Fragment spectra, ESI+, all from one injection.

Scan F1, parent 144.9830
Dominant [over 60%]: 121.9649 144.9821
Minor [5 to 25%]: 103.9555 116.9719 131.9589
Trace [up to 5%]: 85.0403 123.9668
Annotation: Best ion formula, uncertain: C5H2N2NaS+. This scan alone may not settle the call. Some main peaks are unassigned, so the spectrum may be mixed. RT = 9.9 min

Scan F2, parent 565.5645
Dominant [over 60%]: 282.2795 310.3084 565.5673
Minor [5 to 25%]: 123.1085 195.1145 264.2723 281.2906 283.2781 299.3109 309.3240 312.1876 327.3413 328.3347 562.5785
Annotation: Likely N-[2-(hexadecanoylamino)ethyl]octadecanamide, CCCCCCCCCCCCCCCCCC(=O)NCCNC(=O)CCCCCCCCCCCCCCC or a close isomer (C36H72N2O2, [M+H]+). Class: Fatty Acyls. This scan alone may not settle the call. Estimated probability 0.74. RT = 9.7 min.
Possible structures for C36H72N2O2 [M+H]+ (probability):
  N-[2-(hexadecanoylamino)ethyl]octadecanamide, CCCCCCCCCCCCCCCCCC(=O)NCCNC(=O)CCCCCCCCCCCCCCC 0.74
  none of these 0.26

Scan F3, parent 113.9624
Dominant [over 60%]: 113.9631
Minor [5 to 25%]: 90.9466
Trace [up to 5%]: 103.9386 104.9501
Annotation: Reads as inorganic or metal-containing ion. This scan alone may not settle the call. Estimated probability 0.61. RT = 10.0 min

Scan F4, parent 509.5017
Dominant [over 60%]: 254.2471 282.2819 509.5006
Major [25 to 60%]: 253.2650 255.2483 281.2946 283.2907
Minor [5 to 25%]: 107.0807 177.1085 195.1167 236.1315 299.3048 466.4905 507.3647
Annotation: Best ion formula, uncertain: C32H65N2O2+. This scan alone may not settle the call. RT = 9.7 min

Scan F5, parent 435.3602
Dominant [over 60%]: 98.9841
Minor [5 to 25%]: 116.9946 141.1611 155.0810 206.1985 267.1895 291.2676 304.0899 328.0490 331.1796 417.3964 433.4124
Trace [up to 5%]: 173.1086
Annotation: Best ion formula, uncertain: C24H52O4P+. Class: Organic phosphoric acids and derivatives. Estimated probability 0.87. RT = 9.5 min.
Possible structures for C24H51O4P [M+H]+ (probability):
  Tris(2-ethylhexyl)phosphate, CCCCC(CC)COP(=O)(OCC(CC)CCCC)OCC(CC)CCCC 0.43
  none of these 0.57

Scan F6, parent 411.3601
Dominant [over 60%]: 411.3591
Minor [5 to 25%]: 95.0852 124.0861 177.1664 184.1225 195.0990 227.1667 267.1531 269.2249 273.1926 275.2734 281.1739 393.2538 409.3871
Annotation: Best ion formula, uncertain: C29H47O+. This scan alone may not settle the call. RT = 9.7 min

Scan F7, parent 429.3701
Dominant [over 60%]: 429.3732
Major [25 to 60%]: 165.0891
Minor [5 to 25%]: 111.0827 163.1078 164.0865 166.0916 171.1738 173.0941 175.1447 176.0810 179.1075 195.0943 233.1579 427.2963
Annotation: The ion is C29H49O2+. This scan alone may not settle the call. RT = 9.8 min

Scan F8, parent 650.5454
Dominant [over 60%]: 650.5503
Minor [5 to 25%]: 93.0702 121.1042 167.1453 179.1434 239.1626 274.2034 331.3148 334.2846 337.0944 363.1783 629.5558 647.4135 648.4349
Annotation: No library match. No formula scored well. Small ions: 93.0702 C7H9+. RT = 9.7 min

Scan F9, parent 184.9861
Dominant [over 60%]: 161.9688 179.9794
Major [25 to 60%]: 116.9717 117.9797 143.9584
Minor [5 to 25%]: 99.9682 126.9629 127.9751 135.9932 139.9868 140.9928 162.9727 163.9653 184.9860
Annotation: Reads as inorganic or metal-containing ion. Estimated probability 0.80. RT = 10.0 min

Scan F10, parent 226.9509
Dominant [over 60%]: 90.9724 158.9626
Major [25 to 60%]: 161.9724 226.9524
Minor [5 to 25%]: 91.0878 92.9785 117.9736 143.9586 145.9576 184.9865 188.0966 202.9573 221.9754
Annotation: Reads as inorganic or metal-containing ion. Estimated probability 0.80. RT = 9.9 min

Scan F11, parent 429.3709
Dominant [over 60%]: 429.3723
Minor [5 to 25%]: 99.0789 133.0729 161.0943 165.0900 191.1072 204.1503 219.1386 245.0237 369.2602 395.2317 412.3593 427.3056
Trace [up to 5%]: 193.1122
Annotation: Fragment formulas: 219.1386 C14H19O2+, 191.1072 C12H15O2+, 165.0900 C10H13O2+. Best ion formula, uncertain: C29H49O2+. RT = 9.7 min

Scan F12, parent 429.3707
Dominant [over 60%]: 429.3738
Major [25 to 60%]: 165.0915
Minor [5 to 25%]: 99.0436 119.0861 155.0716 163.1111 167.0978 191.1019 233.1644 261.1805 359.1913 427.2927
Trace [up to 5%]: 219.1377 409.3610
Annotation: Assigned ions: 165.0915 C10H13O2+, 163.1111 C11H15O+, 119.0861 C9H11+, 99.0436 C5H7O2+. The ion is C29H49O2+. RT = 9.7 min

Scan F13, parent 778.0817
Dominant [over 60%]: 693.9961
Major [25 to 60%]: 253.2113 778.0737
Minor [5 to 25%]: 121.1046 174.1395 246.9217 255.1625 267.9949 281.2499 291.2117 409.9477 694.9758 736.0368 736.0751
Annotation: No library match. No formula scored well. Mass differences fit C2H2O to 736.0751, C3H6 to 736.0368. RT = 9.7 min

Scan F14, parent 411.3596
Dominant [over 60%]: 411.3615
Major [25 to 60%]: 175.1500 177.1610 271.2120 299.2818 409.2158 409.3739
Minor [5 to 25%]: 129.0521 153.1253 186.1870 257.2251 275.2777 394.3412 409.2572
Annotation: Best ion formula, uncertain: C29H47O+. This scan alone may not settle the call. Some main peaks are unassigned, so the spectrum may be mixed. RT = 9.7 min

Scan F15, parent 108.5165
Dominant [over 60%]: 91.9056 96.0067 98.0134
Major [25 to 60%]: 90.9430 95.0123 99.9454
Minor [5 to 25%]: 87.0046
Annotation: Reads as inorganic or metal-containing ion. This scan alone may not settle the call. Estimated probability 0.72. RT = 10.0 min

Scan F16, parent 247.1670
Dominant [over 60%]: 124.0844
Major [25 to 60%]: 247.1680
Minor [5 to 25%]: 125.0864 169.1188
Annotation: Best ion formula, uncertain: C12H19N6+. This scan alone may not settle the call. Some main peaks are unassigned, so the spectrum may be mixed. RT = 9.9 min

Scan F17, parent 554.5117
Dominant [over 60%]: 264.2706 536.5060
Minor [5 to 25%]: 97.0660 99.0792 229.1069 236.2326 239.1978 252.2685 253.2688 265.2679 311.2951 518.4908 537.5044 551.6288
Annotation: Main product ions: 536.5060 C34H66NO3+, 518.4908 C34H64NO2+, 252.2685 C17H34N+, 97.0660 C6H9O+. Likely the lipid Cer 34:1;O3 (C34H67NO4, [M+H]+). RT = 9.6 min

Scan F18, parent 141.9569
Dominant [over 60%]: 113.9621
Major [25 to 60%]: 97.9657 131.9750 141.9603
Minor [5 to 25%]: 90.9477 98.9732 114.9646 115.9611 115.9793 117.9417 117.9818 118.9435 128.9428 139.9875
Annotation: Reads as inorganic or metal-containing ion. Estimated probability 0.80. RT = 10.0 min

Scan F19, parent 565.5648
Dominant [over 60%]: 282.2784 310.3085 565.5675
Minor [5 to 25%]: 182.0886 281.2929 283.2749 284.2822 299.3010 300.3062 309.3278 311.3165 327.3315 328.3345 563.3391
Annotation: Fragment formulas: 310.3085 C20H40NO+, 282.2784 C18H36NO+, 281.2929 C18H37N2+. Likely N-[2-(hexadecanoylamino)ethyl]octadecanamide, CCCCCCCCCCCCCCCCCC(=O)NCCNC(=O)CCCCCCCCCCCCCCC or a close isomer (C36H72N2O2, [M+H]+). Estimated probability 0.71. RT = 9.7 min.
Possible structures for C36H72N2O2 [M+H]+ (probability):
  N-[2-(hexadecanoylamino)ethyl]octadecanamide, CCCCCCCCCCCCCCCCCC(=O)NCCNC(=O)CCCCCCCCCCCCCCC 0.71
  none of these 0.29

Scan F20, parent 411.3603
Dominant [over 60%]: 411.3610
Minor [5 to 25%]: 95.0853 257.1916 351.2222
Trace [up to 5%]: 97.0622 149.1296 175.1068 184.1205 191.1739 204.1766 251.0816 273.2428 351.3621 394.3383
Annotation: Best ion formula, uncertain: C29H47O+. This ion alone may not settle the call. RT = 9.8 min

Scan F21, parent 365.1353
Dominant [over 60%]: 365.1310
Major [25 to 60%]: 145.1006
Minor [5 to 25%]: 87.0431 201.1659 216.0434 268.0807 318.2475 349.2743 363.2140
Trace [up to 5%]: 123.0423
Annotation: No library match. No formula scored well. Small ions: 145.1006 C11H13+, 87.0431 C4H7O2+. RT = 9.5 min

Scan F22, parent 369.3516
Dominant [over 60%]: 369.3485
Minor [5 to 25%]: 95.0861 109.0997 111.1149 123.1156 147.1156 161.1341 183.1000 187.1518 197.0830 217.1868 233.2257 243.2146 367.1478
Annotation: Main product ions: 233.2257 C17H29+, 147.1156 C11H15+. Best ion formula, uncertain: C27H45+. RT = 9.7 min

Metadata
Species: Homo sapiens
Instrument: maXis
Preparation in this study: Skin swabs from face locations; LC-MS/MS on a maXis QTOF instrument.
Sample: time: day 1, 4 hours after first use; treatment: Colgate facial cleanser; material: facial skin swab
Project: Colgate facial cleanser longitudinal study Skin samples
Tags: Facial cleanser, skin, temporal
Repository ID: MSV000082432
